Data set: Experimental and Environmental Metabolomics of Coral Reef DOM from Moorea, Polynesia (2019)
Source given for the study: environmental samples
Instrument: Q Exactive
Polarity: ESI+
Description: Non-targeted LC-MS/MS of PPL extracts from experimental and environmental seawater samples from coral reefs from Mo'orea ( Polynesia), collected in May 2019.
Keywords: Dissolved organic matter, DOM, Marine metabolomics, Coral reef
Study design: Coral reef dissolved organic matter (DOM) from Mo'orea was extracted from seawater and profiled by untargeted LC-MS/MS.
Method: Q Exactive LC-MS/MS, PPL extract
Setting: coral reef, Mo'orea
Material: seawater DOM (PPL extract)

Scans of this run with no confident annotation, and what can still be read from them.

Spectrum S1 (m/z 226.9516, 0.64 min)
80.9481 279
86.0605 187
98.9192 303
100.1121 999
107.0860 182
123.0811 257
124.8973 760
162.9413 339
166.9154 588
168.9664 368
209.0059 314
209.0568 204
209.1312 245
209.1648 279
Probably not a sample metabolite as such: salt cluster ion, C3H3O6Na4+. This scan alone may not settle the call.

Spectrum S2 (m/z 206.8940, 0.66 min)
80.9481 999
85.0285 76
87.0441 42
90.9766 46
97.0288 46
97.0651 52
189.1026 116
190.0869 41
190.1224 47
Probably not a sample metabolite as such: salt cluster ion, CHO2Cl2Na4+.

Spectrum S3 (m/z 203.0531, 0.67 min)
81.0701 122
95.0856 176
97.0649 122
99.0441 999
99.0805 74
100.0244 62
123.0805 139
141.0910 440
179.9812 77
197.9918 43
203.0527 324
Ion formula probably C6H12NaO6+.
Fragment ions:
  203.0527: C6H12NaO6+ (precursor)
  99.0441: C5H7O2+

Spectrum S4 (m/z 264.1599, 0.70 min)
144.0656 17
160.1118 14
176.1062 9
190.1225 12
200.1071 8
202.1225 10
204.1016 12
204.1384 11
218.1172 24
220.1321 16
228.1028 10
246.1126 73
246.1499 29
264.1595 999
The ion is C15H22NO3+.
Fragment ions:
  264.1595: C15H22NO3+ (precursor)
  246.1499: C15H20NO2+
  218.1172: C13H16NO2+
  204.1384: C13H18NO+
  204.1016: C12H14NO2+
  202.1225: C13H16NO+
  200.1071: C13H14NO+
  190.1225: C12H16NO+
  176.1062: C11H14NO+
  160.1118: C11H14N+
  144.0656: C6H10NO3+

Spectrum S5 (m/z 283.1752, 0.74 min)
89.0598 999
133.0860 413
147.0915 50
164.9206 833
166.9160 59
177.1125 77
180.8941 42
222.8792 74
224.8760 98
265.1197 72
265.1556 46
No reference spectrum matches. No confident formula. Small ions: 133.0860 C6H13O3+, 89.0598 C4H9O2+. Commonly read as 133.0860 (polyethylene glycol unit), 89.0598 (polyethylene glycol unit), though other structures fit.

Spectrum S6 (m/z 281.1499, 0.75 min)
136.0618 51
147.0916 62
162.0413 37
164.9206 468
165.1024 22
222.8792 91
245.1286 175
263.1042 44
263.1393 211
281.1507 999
The ion is C14H21N2O4+. This scan alone may not settle the call.

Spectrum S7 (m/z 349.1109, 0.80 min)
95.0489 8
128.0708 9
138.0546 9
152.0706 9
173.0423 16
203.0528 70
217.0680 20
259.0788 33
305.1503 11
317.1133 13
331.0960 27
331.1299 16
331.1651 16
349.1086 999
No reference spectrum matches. No confident formula. Precursor loses C5H8O4 to 217.0680, C6H10O4 to 203.0528. Small ions: 152.0706 C8H10NO2+, 138.0546 C7H8NO2+, 128.0708 C6H10NO2+, 95.0489 C6H7O+.

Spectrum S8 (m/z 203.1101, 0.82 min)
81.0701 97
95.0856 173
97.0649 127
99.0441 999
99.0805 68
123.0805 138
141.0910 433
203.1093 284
Ion formula probably C10H19O2S+.
Fragment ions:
  203.1093: C10H19O2S+ (precursor)
  141.0910: C8H13O2+
  123.0805: C8H11O+
  99.0805: C6H11O+
  99.0441: C5H7O2+
  97.0649: C6H9O+
  95.0856: C7H11+
  81.0701: C6H9+
